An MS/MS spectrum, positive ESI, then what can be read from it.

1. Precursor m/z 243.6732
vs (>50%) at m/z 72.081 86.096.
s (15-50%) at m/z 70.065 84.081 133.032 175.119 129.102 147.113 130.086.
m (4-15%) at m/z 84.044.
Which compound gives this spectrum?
No formula scored well. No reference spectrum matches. Retention time: 65 s.

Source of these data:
Sample origin: Mus musculus
MS platform: Q-Exactive
Preparation in this study: Fecal pellets extracted with 50/50 water/methanol; LC-MS/MS on a Q-Exactive.
Time: collection 13
Medium: high-fat diet
Cage: 7
Material: feces
Genotype: LDLR knockout
Dose: 6 weeks
Latitude and longitude as deposited: 32.84 N, 117.26 W
Setting: On counter
Extract: 50/50 water/methanol
Treatment: room air control
Project: Mouse Fecal Metabolites
